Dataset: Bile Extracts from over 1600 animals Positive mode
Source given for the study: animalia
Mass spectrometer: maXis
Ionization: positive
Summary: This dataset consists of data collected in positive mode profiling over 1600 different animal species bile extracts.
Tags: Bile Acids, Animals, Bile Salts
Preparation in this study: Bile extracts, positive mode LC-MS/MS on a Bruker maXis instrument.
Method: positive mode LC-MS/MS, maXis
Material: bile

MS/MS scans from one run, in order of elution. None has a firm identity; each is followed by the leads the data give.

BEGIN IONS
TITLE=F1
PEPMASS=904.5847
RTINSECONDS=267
520.306 100
502.296 54
503.306 35
521.305 24 C28H43NO8+•
538.316 23
556.332 23 C32H46NO7+
618.268 17
597.328 17 C32H48NNaO8+•
596.320 15
236.062 15
578.302 13 C30H44NO10+
253.188 13
618.316 12 C35H47NaO8+•
522.310 12
542.297 11
126.027 11
502.254 9
521.244 9 C27H37O10+
579.306 9
556.284 9
619.285 8
612.268 8
574.332 7
504.294 7 C26H43NNaO7+
321.255 7
560.322 7
377.281 7
574.279 6 C32H41NNaO7+
END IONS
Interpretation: Ion formula probably C52H83NNaO10+. This ion alone may not settle the call.

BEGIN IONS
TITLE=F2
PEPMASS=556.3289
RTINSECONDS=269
126.026 100
251.180 77 C19H23+
253.199 65 C16H29S+
236.058 61
213.166 42 C16H21+
502.300 42 C29H44NO4S+ (3 H2O lost)
321.257 41
157.104 39 C9H17S+
319.240 38
520.307 37
197.133 33 C15H17+
211.148 31 C16H19+
143.087 26 C11H11+
199.146 25
173.130 25
248.096 24 C10H18NO4S+
171.118 23 C13H15+
209.135 23 C16H17+
281.223 23
201.157 23
131.086 23 C10H11+
279.203 22
503.302 22
155.087 22 C12H11+
161.137 21 C9H21S+
375.260 20 C20H39O4S+
159.117 20 C12H15+
239.183 20 C15H27S+
END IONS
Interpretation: C29H50NO7S+; most likely C29H49NO7S as [M+H]+. No structure assigned. Likely class: Steroids and steroid derivatives. A better scan would help confirm this.
Possible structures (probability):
  CC(CCCC(C)C1CCC2C3C(O)CC4CC(=O)CCC4(C)C3CC(O)C12C)C(=O)NCCS(=O)(=O)O as [M+H]+ (in silico) 15%
  CC(CCCC(C)C1CC(O)C2C3CC(O)C4(O)CC(O)CCC4(C)C3CCC12C)C(=O)NCCS(=O)(=O)O as [M+H-H2O]+ 3%
  not listed 82%

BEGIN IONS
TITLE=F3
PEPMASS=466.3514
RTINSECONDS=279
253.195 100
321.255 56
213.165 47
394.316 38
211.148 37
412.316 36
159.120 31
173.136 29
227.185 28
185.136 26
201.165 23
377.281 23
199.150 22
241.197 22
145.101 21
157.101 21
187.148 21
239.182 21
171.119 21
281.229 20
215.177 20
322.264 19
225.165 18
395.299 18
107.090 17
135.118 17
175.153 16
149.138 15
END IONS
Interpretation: C27H48NO5+; most likely C27H47NO5 as [M+H]+. No structure assigned.
